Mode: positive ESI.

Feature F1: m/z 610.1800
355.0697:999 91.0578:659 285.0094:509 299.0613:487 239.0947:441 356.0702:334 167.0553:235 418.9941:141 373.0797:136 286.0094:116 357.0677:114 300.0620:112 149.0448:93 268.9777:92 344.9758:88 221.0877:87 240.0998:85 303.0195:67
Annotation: Likely siloxane background ion. Estimated probability 0.95. RT = 3.1 min

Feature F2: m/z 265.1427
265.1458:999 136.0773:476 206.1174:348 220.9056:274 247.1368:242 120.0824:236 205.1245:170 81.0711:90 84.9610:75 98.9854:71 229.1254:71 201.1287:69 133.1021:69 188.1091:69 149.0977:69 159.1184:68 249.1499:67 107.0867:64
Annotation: Low-mass fragments fit 133.1021 C10H13+. Formula: undetermined. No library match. RT = 3.1 min

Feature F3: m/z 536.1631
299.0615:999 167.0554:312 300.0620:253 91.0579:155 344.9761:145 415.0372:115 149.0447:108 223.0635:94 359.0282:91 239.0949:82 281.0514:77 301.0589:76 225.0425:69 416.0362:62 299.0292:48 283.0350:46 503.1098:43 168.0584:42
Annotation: Likely siloxane background ion. Estimated probability 0.95. RT = 3.1 min

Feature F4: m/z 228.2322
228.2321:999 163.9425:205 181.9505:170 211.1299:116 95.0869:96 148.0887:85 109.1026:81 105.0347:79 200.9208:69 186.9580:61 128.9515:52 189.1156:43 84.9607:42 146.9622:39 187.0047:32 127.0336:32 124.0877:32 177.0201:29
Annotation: Tentative composition C14H30NO+. The call may need more than this one scan. RT = 3.0 min

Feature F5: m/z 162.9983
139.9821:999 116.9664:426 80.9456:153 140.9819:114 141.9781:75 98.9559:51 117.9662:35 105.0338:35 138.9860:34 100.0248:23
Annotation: Likely inorganic or metal-containing ion. Estimated probability 0.80. RT = 3.1 min

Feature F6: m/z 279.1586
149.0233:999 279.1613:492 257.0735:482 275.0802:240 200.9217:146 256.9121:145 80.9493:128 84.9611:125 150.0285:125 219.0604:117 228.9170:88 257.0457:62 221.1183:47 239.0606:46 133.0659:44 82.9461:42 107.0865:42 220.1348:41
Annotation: C16H23O4+; most likely C16H22O4 as [M+H]+. No structure assigned. RT = 3.0 min

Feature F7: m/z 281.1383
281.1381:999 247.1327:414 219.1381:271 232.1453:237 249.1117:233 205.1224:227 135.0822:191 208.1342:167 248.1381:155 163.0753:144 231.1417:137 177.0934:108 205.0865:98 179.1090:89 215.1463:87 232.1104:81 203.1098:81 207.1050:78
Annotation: C15H21O5+; most likely C15H20O5 as [M+H]+. No structure assigned. RT = 3.1 min

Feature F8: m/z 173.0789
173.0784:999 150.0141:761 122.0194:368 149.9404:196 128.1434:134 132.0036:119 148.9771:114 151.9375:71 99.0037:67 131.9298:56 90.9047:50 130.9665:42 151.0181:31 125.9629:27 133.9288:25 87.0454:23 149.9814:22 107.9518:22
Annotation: Tentative composition C6H14NaO4+. The call may need more than this one scan. Some main peaks are unassigned, so the spectrum may be mixed. RT = 3.1 min

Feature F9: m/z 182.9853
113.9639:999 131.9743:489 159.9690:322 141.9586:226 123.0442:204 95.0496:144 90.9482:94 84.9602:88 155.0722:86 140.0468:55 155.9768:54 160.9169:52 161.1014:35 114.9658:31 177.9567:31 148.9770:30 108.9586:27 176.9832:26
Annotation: Likely inorganic or metal-containing ion. Estimated probability 0.80. RT = 3.1 min

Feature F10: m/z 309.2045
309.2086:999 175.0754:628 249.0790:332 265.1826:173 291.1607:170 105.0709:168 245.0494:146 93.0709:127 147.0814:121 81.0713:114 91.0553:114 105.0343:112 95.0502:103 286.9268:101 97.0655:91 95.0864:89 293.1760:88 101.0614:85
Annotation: The ion is C18H29O4+. A better scan would help confirm this. RT = 3.0 min

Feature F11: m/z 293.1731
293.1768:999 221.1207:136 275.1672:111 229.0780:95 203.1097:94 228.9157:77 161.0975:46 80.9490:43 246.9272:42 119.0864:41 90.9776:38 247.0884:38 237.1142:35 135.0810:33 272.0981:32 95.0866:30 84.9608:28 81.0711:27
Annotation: Tentative composition C17H25O4+. A better scan would help confirm this. RT = 3.0 min

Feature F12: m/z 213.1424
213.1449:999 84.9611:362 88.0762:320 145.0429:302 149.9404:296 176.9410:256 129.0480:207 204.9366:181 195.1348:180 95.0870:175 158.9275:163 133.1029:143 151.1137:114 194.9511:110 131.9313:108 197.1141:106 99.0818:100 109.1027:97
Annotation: Formula: undetermined. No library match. RT = 3.0 min

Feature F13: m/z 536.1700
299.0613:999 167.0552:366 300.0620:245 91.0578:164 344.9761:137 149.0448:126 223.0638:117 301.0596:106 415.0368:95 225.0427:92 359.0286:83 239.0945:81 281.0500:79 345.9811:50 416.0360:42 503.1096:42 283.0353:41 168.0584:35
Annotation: Likely siloxane background ion. Estimated probability 0.95. RT = 3.0 min

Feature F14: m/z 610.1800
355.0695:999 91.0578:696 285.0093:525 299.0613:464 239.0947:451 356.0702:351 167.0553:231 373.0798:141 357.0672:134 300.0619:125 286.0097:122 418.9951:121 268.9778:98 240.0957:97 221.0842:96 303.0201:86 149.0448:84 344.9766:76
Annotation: Likely siloxane background ion. Estimated probability 0.95. RT = 3.0 min

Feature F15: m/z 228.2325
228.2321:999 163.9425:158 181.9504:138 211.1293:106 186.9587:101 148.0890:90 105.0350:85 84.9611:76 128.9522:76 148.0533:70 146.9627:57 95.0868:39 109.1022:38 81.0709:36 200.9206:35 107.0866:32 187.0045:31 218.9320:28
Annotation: Tentative composition C14H30NO+. The call may need more than this one scan. RT = 3.1 min

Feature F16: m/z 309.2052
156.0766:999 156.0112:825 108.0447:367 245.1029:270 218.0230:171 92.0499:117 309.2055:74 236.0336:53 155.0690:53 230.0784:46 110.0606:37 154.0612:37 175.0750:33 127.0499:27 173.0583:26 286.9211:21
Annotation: Tentative composition C18H29O4+. A better scan would help confirm this. Some main peaks are unassigned, so the spectrum may be mixed. RT = 3.1 min

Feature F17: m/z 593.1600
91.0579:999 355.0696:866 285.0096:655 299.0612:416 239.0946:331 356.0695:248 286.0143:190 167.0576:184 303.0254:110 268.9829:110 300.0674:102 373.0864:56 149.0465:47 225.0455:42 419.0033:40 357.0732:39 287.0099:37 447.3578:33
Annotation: Likely siloxane background ion. Estimated probability 0.95. RT = 3.0 min

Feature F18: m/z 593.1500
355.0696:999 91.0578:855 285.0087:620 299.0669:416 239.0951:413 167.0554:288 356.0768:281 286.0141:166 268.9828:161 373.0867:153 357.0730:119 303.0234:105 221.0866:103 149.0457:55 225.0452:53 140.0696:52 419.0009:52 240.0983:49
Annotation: Likely siloxane background ion. Estimated probability 0.95. RT = 3.1 min

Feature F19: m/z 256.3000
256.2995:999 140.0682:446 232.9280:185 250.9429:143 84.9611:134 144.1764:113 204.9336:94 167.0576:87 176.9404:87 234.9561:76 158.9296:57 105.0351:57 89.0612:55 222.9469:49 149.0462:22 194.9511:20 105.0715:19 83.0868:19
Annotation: Tentative composition C17H38N+. The call may need more than this one scan. RT = 3.1 min

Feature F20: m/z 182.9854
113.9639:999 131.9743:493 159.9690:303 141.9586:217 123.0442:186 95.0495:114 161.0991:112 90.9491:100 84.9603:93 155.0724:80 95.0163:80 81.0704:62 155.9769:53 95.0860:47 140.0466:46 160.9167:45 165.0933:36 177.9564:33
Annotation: Likely inorganic or metal-containing ion. Estimated probability 0.80. RT = 3.0 min

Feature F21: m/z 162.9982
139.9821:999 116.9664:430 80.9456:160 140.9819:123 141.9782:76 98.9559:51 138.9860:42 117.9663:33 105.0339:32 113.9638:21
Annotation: Likely inorganic or metal-containing ion. Estimated probability 0.80. RT = 3.0 min

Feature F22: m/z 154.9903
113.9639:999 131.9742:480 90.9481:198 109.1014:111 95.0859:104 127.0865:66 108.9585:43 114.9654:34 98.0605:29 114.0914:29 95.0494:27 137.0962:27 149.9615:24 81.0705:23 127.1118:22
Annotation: Probably not a sample metabolite as such: iron adduct ion, FeC4H7N2O+. Estimated probability 0.92. RT = 3.0 min

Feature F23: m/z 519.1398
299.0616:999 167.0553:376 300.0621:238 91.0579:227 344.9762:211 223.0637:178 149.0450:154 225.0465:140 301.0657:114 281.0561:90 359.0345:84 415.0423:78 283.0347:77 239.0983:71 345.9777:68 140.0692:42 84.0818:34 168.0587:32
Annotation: Likely siloxane background ion. Estimated probability 0.95. RT = 3.0 min

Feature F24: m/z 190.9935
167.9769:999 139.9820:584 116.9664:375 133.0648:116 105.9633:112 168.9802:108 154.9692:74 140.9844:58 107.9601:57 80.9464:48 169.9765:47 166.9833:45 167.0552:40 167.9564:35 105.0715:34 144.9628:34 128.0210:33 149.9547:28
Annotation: Likely inorganic or metal-containing ion. Estimated probability 0.80. RT = 3.0 min

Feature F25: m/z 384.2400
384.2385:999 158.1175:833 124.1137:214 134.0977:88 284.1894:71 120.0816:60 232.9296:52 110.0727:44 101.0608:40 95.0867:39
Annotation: Tentative composition C20H34NO6+. Estimated probability 0.75. RT = 3.1 min.
Peaks:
384.2385 C20H34NO6+ precursor
158.1175 C8H16NO2+
134.0977 C9H12N+
120.0816 C8H10N+
101.0608 C5H9O2+
95.0867 C7H11+

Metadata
Species named by the depositors: Homo sapiens
Instrument: Q Exactive
Preparation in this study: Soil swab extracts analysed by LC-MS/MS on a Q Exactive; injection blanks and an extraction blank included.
Sample: time: 6 days since placement; treatment: corpse decomposition; material: soil beneath corpse left hip; setting: pine forest; health: post rupture
Title: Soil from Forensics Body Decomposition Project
